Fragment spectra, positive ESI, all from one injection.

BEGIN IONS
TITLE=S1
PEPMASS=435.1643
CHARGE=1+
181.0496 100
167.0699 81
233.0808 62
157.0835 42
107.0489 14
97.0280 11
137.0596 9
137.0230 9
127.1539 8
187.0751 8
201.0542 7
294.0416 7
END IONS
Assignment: [M+H]+ of C22H26O9; best candidate, uncertain: Ciwujiatone, COc1cc(C(=O)C2COC(c3cc(OC)c(O)c(OC)c3)C2CO)cc(OC)c1O. Class: Furanoid lignans. RT = 560 s.
Peak formulas, by exact mass: 233.0808 C13H13O4+; 201.0542 C12H9O3+; 187.0751 C12H11O2+; 181.0496 C9H9O4+; 167.0699 C9H11O3+; 137.0596 C8H9O2+; 137.0230 C7H5O3+; 107.0489 C7H7O+; 97.0280 C5H5O2+
Possible structures for C22H26O9 [M+H]+ (probability): Ciwujiatone, COc1cc(C(=O)C2COC(c3cc(OC)c(O)c(OC)c3)C2CO)cc(OC)c1O: 61%; none of these: 39%

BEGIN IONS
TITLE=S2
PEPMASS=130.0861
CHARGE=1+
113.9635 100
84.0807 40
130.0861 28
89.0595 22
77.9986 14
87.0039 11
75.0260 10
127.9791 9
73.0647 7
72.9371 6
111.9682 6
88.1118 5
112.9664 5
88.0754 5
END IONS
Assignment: Ion C6H12NO2+, likely [M+H]+ of C6H11NO2; structure open. Some main peaks are unassigned, so the spectrum may be mixed. RT = 572 s

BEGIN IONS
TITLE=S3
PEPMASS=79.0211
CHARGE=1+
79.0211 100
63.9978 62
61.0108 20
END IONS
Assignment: [M+H]+ of C2H6OS: Dimethyl sulfoxide, C[S+](C)[O-]. RT = 575 s.
Peak formulas, by exact mass: 79.0211 precursor; 61.0108 C2H5S+ loss of H2O
Possible structures for C2H6OS [M+H]+ (probability): Dimethyl sulfoxide, C[S+](C)[O-]: 90%; none of these: 10%

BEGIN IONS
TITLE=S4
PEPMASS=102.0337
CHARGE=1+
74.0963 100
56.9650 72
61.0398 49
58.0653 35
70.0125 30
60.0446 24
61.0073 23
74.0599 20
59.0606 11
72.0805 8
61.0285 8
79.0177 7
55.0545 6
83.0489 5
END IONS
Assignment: No confident formula. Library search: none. RT = 564 s

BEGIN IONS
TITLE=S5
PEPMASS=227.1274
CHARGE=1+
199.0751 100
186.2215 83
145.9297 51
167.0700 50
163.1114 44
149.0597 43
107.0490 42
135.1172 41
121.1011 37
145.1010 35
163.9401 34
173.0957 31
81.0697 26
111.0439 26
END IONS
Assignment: Tentative composition C12H19O4+. RT = 565 s.
Peak formulas, by exact mass: 173.0957 C12H13O+ loss of 3 H2O; 167.0700 C9H11O3+ loss of C3H8O; 163.1114 C11H15O+ loss of CH2O2 + H2O; 149.0597 C9H9O2+ loss of C3H10O2; 145.1010 C11H13+ loss of CH6O4; 135.1172 C10H15+ loss of C2H4O4; 121.1011 C9H13+ loss of C3H6O4; 111.0439 C6H7O2+ loss of C6H12O2; 107.0490 C7H7O+ loss of C5H12O3; 81.0697 C6H9+ loss of C6H10O4

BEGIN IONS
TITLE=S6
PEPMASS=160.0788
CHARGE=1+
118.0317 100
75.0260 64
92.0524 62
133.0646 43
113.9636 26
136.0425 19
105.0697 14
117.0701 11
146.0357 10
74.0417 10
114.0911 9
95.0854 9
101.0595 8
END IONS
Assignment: Tentative composition C7H14NOS+. RT = 563 s.
Peak formulas, by exact mass: 118.0317 C4H8NOS+ loss of C3H6; 114.0911 C6H12NO+ loss of CH2S; 95.0854 C7H11+ loss of H3NOS; 92.0524 C3H10NS+ loss of C4H4O; 75.0260 C3H7S+ loss of C4H7NO

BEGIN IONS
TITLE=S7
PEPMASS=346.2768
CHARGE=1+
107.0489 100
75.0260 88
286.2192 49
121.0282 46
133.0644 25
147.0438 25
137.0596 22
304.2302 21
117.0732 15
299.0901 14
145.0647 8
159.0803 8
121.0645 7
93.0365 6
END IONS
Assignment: Tentative composition C19H40NO2S+. RT = 574 s.
Peak formulas, by exact mass: 304.2302 C16H34NO2S+ loss of C3H6; 286.2192 C16H32NOS+ loss of C3H8O; 121.0645 C8H9O+; 117.0732 C6H13S+; 107.0489 C7H7O+; 93.0365 C3H9OS+; 75.0260 C3H7S+

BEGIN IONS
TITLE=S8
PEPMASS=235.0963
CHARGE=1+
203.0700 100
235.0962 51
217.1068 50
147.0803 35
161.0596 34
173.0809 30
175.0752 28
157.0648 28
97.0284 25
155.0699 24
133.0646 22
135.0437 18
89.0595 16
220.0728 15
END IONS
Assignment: Ion C13H15O4+, likely [M+H]+ of C13H14O4; structure open. RT = 563 s.
Peak formulas, by exact mass: 235.0962 precursor; 220.0728 C12H12O4+•; 203.0700 C12H11O3+ loss of CH4O; 175.0752 C11H11O2+ loss of C2H4O2; 161.0596 C10H9O2+ loss of C3H6O2; 157.0648 C11H9O+ loss of C2H6O3; 155.0699 C8H11O3+ loss of C5H4O; 147.0803 C10H11O+ loss of C3H4O3; 135.0437 C8H7O2+ loss of C5H8O2; 133.0646 C9H9O+ loss of C4H6O3; 97.0284 C5H5O2+ loss of C8H10O2; 89.0595 C4H9O2+ loss of C9H6O2

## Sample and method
The study covers: Aspergillaceae sp., Meruliaceae sp.
MS platform: Q Exactive Plus
Sample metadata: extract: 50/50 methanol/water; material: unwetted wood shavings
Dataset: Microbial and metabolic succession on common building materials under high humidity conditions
Tags: metabolomics, built environment, wood
MassIVE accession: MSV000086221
